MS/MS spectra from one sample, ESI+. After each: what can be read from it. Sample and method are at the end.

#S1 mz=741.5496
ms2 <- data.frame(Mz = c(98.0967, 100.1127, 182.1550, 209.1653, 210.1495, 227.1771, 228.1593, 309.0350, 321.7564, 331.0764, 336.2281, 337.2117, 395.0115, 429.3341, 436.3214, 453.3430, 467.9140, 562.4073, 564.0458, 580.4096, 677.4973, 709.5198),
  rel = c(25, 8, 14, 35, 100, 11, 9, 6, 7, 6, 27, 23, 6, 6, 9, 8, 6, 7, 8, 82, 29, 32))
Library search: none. Formula: undetermined. Small ions: 100.1127 C6H14N+, 98.0967 C6H12N+. RT 5.9 min.

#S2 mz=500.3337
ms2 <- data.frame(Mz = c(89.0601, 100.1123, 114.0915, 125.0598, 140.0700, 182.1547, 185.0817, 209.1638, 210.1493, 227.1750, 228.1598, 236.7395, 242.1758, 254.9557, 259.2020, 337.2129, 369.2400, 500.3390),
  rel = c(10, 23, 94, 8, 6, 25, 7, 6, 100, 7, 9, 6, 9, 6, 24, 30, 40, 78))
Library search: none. Ranked ion formulas (unconfirmed): C25H46N3O7+ (86% of fragment height). Top candidate: [M+H]+ of C25H45N3O7. Under C25H46N3O7+: main product ions: 369.2400 C19H33N2O5+, 337.2129 C18H29N2O4+, 259.2020 C13H27N2O3+, 242.1758 C13H24NO3+, 228.1598 C12H22NO3+, 227.1750 C12H23N2O2+, 210.1493 C12H20NO2+, 185.0817 C9H13O4+, 182.1547 C11H20NO+, 140.0700 C7H10NO2+, 125.0598 C7H9O2+, 114.0915 C6H12NO+, 100.1123 C6H14N+. RT 5.7 min.

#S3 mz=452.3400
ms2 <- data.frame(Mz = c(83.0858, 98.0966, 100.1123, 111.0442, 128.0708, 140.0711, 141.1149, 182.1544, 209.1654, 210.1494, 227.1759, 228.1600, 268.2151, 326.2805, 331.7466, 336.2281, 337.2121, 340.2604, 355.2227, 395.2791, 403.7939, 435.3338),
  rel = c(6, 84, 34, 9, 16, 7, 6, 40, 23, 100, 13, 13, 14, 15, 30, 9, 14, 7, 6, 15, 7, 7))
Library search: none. Ranked ion formulas (unconfirmed): C23H50NO5S+ (54% of fragment height). Small ions: 140.0711 C7H10NO2+, 128.0708 C6H10NO2+, 111.0442 C6H7O2+, 100.1123 C6H14N+, 98.0966 C6H12N+, 83.0858 C6H11+. RT 5.9 min.

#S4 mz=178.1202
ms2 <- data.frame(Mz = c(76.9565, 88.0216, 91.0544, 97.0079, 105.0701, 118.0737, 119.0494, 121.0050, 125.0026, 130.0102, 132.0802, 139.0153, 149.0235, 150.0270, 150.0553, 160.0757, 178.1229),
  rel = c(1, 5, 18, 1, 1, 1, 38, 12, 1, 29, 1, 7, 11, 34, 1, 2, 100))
Composition C11H16NO+; not identified further. RT 5.8 min.

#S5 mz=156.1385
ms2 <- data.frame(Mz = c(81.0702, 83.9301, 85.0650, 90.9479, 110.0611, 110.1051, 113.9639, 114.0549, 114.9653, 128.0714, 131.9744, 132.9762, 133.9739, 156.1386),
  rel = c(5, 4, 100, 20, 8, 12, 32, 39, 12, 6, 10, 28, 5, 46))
Best ion formula, uncertain: C9H18NO+. A better scan would help confirm this. RT 5.8 min.

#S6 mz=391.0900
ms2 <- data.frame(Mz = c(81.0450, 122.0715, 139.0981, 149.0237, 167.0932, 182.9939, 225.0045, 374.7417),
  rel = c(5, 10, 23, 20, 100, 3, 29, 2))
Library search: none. Ranked ion formulas (unconfirmed): C17H19N4O3S2+ (90% of fragment height). Small ions: 167.0932 C7H11N4O+, 139.0981 C6H11N4+, 122.0715 C6H8N3+, 81.0450 C4H5N2+. RT 5.9 min.

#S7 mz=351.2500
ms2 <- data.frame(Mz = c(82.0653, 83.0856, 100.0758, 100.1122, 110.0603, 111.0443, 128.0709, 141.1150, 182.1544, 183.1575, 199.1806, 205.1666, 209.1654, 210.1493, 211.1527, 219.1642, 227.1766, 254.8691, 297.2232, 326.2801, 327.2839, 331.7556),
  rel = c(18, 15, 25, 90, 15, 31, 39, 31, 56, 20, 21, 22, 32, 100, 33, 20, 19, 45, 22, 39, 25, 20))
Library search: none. Formula: undetermined. Small ions: 128.0709 C6H10NO2+, 111.0443 C6H7O2+, 110.0603 C6H8NO+, 100.1122 C6H14N+, 100.0758 C5H10NO+, 83.0856 C6H11+, 82.0653 C5H8N+. RT 5.4 min.

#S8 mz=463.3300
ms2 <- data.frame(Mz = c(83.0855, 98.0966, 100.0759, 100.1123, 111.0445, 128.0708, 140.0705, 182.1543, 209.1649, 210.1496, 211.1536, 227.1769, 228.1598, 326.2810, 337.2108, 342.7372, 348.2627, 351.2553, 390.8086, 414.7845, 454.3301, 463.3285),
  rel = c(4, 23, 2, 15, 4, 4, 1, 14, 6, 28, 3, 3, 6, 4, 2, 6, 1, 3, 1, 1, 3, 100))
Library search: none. Formula: undetermined. Small ions: 128.0708 C6H10NO2+, 111.0445 C6H7O2+, 100.1123 C6H14N+, 100.0759 C5H10NO+, 98.0966 C6H12N+, 83.0855 C6H11+. RT 5.9 min.

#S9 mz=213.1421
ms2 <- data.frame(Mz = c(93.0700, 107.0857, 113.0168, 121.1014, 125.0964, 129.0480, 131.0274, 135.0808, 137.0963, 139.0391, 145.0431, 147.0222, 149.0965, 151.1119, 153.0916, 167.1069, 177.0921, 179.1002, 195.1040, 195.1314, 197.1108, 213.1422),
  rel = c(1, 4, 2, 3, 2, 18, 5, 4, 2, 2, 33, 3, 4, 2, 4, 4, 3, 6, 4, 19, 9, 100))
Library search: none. Formula: undetermined. Losses from the precursor: H2O to 195.1314. Small ions: 121.1014 C9H13+, 107.0857 C8H11+. RT 5.6 min.

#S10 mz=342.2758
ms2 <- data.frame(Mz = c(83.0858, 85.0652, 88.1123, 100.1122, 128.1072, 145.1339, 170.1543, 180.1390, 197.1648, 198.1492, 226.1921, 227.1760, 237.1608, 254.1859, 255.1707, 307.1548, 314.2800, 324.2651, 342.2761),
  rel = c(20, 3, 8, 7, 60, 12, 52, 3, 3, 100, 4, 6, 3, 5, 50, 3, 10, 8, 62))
C18H36N3O3+; most likely C18H35N3O3 as [M+H]+. No structure assigned. RT 6.0 min.
Annotated peaks: 83.0858 C6H11+ | 88.1123 C5H14N+ | 100.1122 C6H14N+ | 128.1072 C7H14NO+ | 145.1339 C7H17N2O+ | 170.1543 C10H20NO+ | 198.1492 C11H20NO2+ | 227.1760 C12H23N2O2+ | 254.1859 C13H24N3O2+ (loss of C5H12O) | 255.1707 C13H23N2O3+ (loss of C5H13N) | 314.2800 C17H36N3O2+ (loss of CO) | 324.2651 C18H34N3O2+ (loss of H2O) | 342.2761 C18H36N3O3+ precursor

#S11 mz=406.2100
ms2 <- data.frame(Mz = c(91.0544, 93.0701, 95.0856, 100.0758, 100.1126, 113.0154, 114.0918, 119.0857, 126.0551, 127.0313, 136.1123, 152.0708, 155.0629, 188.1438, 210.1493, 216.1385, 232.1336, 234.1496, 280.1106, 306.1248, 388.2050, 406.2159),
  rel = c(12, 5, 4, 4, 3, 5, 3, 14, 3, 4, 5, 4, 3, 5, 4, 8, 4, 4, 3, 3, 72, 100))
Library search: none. Formula: undetermined. Small ions: 152.0708 C8H10NO2+, 136.1123 C9H14N+, 119.0857 C9H11+, 100.0758 C5H10NO+, 95.0856 C7H11+, 93.0701 C7H9+, 91.0544 C7H7+. Often a marker: 91.0544 (benzyl or tropylium); isomers are possible. RT 5.5 min.

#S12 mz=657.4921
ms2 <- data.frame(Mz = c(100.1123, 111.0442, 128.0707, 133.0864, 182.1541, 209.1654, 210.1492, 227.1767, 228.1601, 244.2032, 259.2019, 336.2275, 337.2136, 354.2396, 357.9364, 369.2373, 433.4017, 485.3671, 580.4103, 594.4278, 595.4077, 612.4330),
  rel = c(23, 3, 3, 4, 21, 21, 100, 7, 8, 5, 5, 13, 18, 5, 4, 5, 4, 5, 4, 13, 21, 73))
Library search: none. Formula: undetermined. Losses from the precursor: C2H7N to 612.4330. Small ions: 100.1123 C6H14N+. RT 5.5 min.

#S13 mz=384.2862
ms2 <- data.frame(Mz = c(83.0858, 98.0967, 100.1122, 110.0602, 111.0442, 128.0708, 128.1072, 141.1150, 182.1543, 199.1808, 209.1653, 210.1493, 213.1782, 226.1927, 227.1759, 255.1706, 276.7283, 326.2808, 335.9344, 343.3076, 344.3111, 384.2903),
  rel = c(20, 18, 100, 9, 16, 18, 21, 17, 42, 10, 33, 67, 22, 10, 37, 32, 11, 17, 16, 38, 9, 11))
Best ion formula, uncertain: C20H38N3O4+. RT 5.5 min.
Annotated peaks: 83.0858 C6H11+ | 98.0967 C6H12N+ | 100.1122 C6H14N+ | 110.0602 C6H8NO+ | 111.0442 C6H7O2+ | 128.0708 C6H10NO2+ | 128.1072 C7H14NO+ | 182.1543 C11H20NO+ | 199.1808 C11H23N2O+ | 209.1653 C12H21N2O+ | 210.1493 C12H20NO2+ | 227.1759 C12H23N2O2+ | 255.1706 C13H23N2O3+ | 326.2808 C18H36N3O2+ (loss of C2H2O2) | 384.2903 C20H38N3O4+ precursor

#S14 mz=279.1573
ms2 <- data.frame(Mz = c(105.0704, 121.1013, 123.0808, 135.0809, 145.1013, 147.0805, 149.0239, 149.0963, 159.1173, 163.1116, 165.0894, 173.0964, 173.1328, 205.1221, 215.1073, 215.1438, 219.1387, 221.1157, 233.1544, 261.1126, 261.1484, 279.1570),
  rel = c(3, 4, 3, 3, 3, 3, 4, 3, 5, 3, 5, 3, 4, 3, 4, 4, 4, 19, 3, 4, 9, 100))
Best ion formula, uncertain: C14H24NaO4+. RT 6.0 min.
Annotated peaks: 105.0704 C8H9+ | 121.1013 C9H13+ | 123.0808 C8H11O+ | 135.0809 C9H11O+ | 145.1013 C11H13+ | 147.0805 C10H11O+ | 149.0963 C10H13O+ | 159.1173 C12H15+ | 163.1116 C11H15O+ | 165.0894 C8H14NaO2+ | 173.0964 C12H13O+ | 173.1328 C13H17+ | 205.1221 C13H17O2+ (loss of CH7NaO2) | 219.1387 C14H19O2+ (loss of H5NaO2) | 221.1157 C11H18NaO3+ (loss of C3H6O) | 279.1570 C14H24NaO4+ precursor

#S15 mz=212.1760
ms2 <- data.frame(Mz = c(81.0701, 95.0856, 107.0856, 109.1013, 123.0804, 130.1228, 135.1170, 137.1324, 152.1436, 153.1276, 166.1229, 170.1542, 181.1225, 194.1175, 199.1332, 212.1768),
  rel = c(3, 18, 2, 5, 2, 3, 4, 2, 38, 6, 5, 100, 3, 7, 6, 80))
Best ion formula, uncertain: C11H22N3O+. RT 5.5 min.
Annotated peaks: 95.0856 C7H11+ | 109.1013 C8H13+ | 135.1170 C10H15+ (loss of CH7N3O) | 152.1436 C10H18N+ (loss of CH4N2O) | 153.1276 C10H17O+ (loss of CH5N3) | 166.1229 C10H16NO+ (loss of CH6N2) | 170.1542 C10H20NO+ (loss of CH2N2) | 212.1768 C11H22N3O+ precursor

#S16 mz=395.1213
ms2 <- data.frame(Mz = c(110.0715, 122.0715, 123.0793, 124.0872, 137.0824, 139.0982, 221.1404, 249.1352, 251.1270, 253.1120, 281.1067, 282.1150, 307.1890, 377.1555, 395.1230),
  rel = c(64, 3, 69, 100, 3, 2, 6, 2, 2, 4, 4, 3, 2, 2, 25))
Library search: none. Ranked ion formulas (unconfirmed): C17H23N4O3S2+ (85% of fragment height). Small ions: 124.0872 C6H10N3+, 110.0715 C5H8N3+. Often a marker: 110.0715 (histidine immonium); isomers are possible. RT 5.8 min.

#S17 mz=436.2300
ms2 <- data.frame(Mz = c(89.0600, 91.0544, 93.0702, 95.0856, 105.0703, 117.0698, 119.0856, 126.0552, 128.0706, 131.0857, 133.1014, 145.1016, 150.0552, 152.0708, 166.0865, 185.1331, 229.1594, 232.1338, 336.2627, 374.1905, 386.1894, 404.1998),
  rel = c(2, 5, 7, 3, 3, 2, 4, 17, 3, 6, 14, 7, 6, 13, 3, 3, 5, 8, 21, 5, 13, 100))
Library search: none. Formula: undetermined. Small ions: 152.0708 C8H10NO2+, 145.1016 C11H13+, 133.1014 C10H13+, 131.0857 C10H11+, 126.0552 C6H8NO2+, 93.0702 C7H9+, 91.0544 C7H7+. RT 6.0 min.

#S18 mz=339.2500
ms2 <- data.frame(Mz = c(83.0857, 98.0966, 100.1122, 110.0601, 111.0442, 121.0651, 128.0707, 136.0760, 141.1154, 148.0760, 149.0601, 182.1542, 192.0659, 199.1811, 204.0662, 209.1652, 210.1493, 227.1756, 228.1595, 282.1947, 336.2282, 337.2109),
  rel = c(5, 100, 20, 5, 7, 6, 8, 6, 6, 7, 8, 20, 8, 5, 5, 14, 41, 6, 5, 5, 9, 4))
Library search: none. Formula: undetermined. Small ions: 136.0760 C8H10NO+, 128.0707 C6H10NO2+, 121.0651 C8H9O+, 111.0442 C6H7O2+, 100.1122 C6H14N+, 98.0966 C6H12N+. RT 5.4 min.

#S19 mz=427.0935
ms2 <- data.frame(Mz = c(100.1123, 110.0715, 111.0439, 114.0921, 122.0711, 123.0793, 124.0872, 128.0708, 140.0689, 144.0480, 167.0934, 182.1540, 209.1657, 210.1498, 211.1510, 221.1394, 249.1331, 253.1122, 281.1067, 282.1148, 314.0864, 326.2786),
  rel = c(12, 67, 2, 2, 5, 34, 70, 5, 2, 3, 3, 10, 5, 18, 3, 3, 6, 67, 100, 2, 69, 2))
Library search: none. Formula: undetermined. Small ions: 128.0708 C6H10NO2+, 124.0872 C6H10N3+, 110.0715 C5H8N3+, 100.1123 C6H14N+. Often a marker: 110.0715 (histidine immonium); isomers are possible. RT 6.0 min.

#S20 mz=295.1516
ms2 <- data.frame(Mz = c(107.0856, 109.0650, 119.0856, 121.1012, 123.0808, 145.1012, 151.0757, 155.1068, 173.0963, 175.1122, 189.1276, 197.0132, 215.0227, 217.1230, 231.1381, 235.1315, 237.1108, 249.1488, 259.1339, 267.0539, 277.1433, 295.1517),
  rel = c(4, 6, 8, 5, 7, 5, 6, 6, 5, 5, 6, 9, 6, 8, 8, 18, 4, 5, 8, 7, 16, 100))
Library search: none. Formula: undetermined. Losses from the precursor: C2H4O2 to 235.1315. Small ions: 155.1068 C9H15O2+, 145.1012 C11H13+, 123.0808 C8H11O+, 121.1012 C9H13+, 119.0856 C9H11+, 109.0650 C7H9O+, 107.0856 C8H11+. RT 5.7 min.

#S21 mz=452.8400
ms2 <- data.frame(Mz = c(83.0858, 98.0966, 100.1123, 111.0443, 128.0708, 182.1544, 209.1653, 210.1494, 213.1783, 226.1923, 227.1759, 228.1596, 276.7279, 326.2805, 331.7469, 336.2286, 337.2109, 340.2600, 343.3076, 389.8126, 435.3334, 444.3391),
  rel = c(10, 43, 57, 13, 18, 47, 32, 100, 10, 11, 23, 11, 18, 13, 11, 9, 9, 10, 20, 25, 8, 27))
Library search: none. Formula: undetermined. Small ions: 128.0708 C6H10NO2+, 111.0443 C6H7O2+, 100.1123 C6H14N+, 98.0966 C6H12N+, 83.0858 C6H11+. RT 5.9 min.

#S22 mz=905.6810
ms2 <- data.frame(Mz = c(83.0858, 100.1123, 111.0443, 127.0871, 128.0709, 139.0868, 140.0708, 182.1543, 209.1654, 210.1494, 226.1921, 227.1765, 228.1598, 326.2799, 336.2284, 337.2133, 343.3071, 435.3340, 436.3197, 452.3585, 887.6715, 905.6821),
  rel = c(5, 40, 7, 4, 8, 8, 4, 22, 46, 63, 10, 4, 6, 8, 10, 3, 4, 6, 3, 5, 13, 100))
C48H89N8O8+; most likely C48H88N8O8 as [M+H]+. No structure assigned. RT 5.8 min.
Annotated peaks: 83.0858 C6H11+ | 100.1123 C6H14N+ | 111.0443 C6H7O2+ | 127.0871 C6H11N2O+ | 128.0709 C6H10NO2+ | 139.0868 C7H11N2O+ | 140.0708 C7H10NO2+ | 182.1543 C11H20NO+ | 209.1654 C12H21N2O+ | 210.1494 C12H20NO2+ | 226.1921 C12H24N3O+ | 227.1765 C12H23N2O2+ | 228.1598 C12H22NO3+ | 326.2799 C18H36N3O2+ | 336.2284 C18H30N3O3+ | 343.3071 C18H39N4O2+ | 435.3340 C24H43N4O3+ | 436.3197 C25H38N7+ | 452.3585 C23H50NO7+ | 887.6715 C48H87N8O7+ (loss of H2O) | 905.6821 C48H89N8O8+ precursor
Chance of each structure for C48H88N8O8 [M+H]+: O=C1CCCCC(=O)NCCCCCCNC(=O)CCCCC(=O)NCCCCCCNC(=O)CCCCC(=O)NCCCCCCNC(=O)CCCCC(=O)NCCCCCCN1 0.43 | not listed 0.57

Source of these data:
Instrument: Q-Exactive
Material: culture dissolved organic matter
Run type: medium control
Extract: filtered (DOM)
Project: Pseudonitzschia Metabolomes
MassIVE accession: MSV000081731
